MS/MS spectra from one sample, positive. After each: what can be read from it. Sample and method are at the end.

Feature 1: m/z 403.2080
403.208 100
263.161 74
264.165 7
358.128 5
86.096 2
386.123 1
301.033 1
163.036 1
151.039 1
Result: C21H32NaO6+; most likely C21H32O6 as [M+Na]+. No structure assigned. Confidence 0.85. RT 242 s.
Assigned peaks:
403.208 precursor
263.161 C14H24NaO3+
Ranked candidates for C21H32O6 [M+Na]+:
Tricycloalterfurene C, CC(=CC1CC2(C)OC3=C(CC2O1)C(=O)CCC3O)CCC(O)C(C)(C)O 0.14
Tricycloalterfurene D, CC(=CC1CC2(C)OC3=C(CC2O1)C(=O)C(O)CC3)CCC(O)C(C)(C)O 0.13
CC1CC(=O)C2=C(O1)OC1(C)CCC3(O)C(C)(C)C(O)CC(O)C3(C)C1C2 0.06
something else 0.67

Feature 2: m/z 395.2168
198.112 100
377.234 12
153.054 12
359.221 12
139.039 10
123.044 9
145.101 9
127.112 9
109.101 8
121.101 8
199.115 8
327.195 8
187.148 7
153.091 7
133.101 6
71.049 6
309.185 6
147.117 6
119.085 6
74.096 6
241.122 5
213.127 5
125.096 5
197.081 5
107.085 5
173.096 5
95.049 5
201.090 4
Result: Ion formula probably C20H31N2O6+. This ion alone may not settle the call. Confidence 0.65. RT 246 s.
Assigned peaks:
213.127 C15H17O+
201.090 C13H13O2+
198.112 C10H16NO3+
197.081 C10H13O4+
187.148 C14H19+
173.096 C12H13O+
153.091 C9H13O2+
153.054 C8H9O3+
147.117 C11H15+
145.101 C11H13+
139.039 C7H7O3+
133.101 C10H13+
127.112 C8H15O+
125.096 C8H13O+
123.044 C7H7O2+
119.085 C9H11+
109.101 C8H13+
107.085 C8H11+
95.049 C6H7O+
74.096 C4H12N+
71.049 C4H7O+

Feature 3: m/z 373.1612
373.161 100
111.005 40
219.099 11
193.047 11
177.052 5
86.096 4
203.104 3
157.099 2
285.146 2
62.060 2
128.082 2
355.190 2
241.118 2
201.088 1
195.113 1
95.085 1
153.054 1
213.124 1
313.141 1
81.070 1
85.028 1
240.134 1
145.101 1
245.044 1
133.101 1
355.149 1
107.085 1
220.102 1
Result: C19H26NaO6+; most likely C19H26O6 as [M+Na]+. No structure assigned. Confidence 0.90. RT 246 s.
Assigned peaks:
373.161 precursor
285.146 C16H22NaO3+ (C3H4O3 lost)
219.099 C11H16NaO3+
203.104 C11H16NaO2+
193.047 C8H10NaO4+
177.052 C8H10NaO3+
111.005 C3H4NaO3+

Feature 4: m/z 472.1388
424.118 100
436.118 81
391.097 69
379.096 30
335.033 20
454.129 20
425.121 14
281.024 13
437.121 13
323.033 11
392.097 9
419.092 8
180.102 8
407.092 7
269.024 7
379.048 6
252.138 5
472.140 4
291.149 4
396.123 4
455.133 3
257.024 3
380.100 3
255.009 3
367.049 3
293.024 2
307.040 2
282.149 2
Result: Losses from the precursor: H2O to 454.129, 2 H2O to 436.118. RT 248 s.

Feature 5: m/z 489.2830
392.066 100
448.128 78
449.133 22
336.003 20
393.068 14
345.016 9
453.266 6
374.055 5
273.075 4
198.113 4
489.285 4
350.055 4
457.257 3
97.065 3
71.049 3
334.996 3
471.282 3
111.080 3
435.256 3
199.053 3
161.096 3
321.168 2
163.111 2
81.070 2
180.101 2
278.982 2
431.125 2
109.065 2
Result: Composition C28H41O7+; not identified further. A better scan would help confirm this. Much of the strong signal is not assigned to this ion. RT 249 s.

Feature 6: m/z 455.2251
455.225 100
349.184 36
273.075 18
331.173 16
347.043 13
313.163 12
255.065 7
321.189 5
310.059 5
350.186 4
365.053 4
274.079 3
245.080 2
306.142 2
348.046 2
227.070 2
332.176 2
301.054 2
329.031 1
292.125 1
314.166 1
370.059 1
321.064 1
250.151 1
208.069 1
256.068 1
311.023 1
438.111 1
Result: C22H32N4NaO5+; most likely C22H32N4O5 as [M+Na]+. No structure assigned. A better scan would help confirm this. Confidence 0.78. RT 249 s.
Assigned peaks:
455.225 precursor
349.184 C15H26N4NaO4+
331.173 C15H24N4NaO3+
321.189 C14H26N4NaO3+
313.163 C15H22N4NaO2+
306.142 C13H21N3NaO4+
301.054 C11H10N4NaO5+
273.075 C15H13O5+
255.065 C15H11O4+
245.080 C14H13O4+
227.070 C14H11O3+
Ranked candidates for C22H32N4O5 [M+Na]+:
CC(C)CC1NC(=O)C(C)N(C)C(=O)CNC(=O)C(C(O)c2ccccc2)N(C)C1=O 0.37
something else 0.63

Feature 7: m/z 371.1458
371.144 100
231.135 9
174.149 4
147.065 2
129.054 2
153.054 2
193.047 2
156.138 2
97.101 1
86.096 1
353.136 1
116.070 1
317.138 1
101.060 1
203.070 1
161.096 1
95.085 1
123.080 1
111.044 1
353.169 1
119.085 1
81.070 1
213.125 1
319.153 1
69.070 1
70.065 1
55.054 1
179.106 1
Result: Losses from the precursor: H2O to 353.136. Fragments with one fitting formula: 174.149 C9H20NO2+, 156.138 C9H18NO+, 153.054 C8H9O3+, 147.065 C6H11O4+, 129.054 C6H9O3+, 123.080 C8H11O+, 119.085 C9H11+, 116.070 C5H10NO2+, 111.044 C6H7O2+, 101.060 C5H9O2+, 97.101 C7H13+, 95.085 C7H11+, 86.096 C5H12N+, 81.070 C6H9+, 70.065 C4H8N+, 69.070 C5H9+, 55.054 C4H7+. RT 250 s.

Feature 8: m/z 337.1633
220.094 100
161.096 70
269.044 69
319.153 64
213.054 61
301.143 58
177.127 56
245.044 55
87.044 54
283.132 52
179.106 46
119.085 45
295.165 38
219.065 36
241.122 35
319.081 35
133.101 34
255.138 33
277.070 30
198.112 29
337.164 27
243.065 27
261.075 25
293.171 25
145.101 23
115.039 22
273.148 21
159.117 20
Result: C18H25O6+; most likely C18H24O6 as [M+H]+. No structure assigned. Confidence 0.76. RT 250 s.
Assigned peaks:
337.164 precursor
319.153 C18H23O5+ (H2O lost)
301.143 C18H21O4+ (2 H2O lost)
283.132 C18H19O3+ (3 H2O lost)
273.148 C17H21O3+ (CH2O2 + H2O lost)
255.138 C17H19O2+ (CH6O4 lost)
241.122 C16H17O2+ (C2H8O4 lost)
219.065 C12H11O4+
179.106 C11H15O2+
177.127 C12H17O+
161.096 C11H13O+
159.117 C12H15+
145.101 C11H13+
133.101 C10H13+
119.085 C9H11+
115.039 C5H7O3+
87.044 C4H7O2+

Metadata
Organism: Alternaria
Instrument: Q Exactive
Time: 3 weeks
Extract: ethyl acetate
Material: fungal culture extract
Method: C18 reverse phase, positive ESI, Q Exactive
Study: Chemical and Genetic Fungal Diversity
